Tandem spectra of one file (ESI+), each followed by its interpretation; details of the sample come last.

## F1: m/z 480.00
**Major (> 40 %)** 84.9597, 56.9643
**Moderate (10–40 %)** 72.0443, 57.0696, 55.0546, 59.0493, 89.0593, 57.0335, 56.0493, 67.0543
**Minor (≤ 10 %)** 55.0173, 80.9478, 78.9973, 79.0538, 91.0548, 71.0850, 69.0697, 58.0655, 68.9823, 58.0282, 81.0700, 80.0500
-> Small ions: 89.0593 C4H9O2+, 81.0700 C6H9+, 80.0500 C5H6N+, 79.0538 C6H7+, 72.0443 C3H6NO+, 69.0697 C5H9+, 67.0543 C5H7+, 59.0493 C3H7O+, 58.0655 C3H8N+, 57.0696 C4H9+, 57.0335 C3H5O+, 56.0493 C3H6N+, 55.0546 C4H7+. Commonly read as 89.0593 (polyethylene glycol unit), though other structures fit. Retention time: 2.1 min.

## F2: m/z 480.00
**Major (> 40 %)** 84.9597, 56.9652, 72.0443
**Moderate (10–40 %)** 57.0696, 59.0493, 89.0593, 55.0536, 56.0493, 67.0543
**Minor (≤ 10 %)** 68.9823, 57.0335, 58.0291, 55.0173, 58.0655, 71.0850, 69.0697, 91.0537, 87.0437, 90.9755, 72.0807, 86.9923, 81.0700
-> Small ions: 89.0593 C4H9O2+, 87.0437 C4H7O2+, 81.0700 C6H9+, 72.0807 C4H10N+, 72.0443 C3H6NO+, 69.0697 C5H9+, 67.0543 C5H7+, 59.0493 C3H7O+, 58.0655 C3H8N+, 58.0291 C2H4NO+, 57.0696 C4H9+, 57.0335 C3H5O+, 56.0493 C3H6N+. Commonly read as 89.0593 (polyethylene glycol unit), though other structures fit. Retention time: 2.1 min.

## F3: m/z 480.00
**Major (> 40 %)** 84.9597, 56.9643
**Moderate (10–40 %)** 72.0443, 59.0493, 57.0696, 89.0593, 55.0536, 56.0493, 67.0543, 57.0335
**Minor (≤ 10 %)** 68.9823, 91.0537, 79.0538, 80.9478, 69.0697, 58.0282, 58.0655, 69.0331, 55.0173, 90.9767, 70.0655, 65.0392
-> Small ions: 89.0593 C4H9O2+, 79.0538 C6H7+, 72.0443 C3H6NO+, 70.0655 C4H8N+, 69.0697 C5H9+, 69.0331 C4H5O+, 67.0543 C5H7+, 59.0493 C3H7O+, 58.0655 C3H8N+, 57.0696 C4H9+, 57.0335 C3H5O+, 56.0493 C3H6N+. Commonly read as 89.0593 (polyethylene glycol unit), though other structures fit. Retention time: 2.1 min.

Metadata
Study organism: Water
Method: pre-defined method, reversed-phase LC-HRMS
Material: river water passive sampler extract
Tags: Network
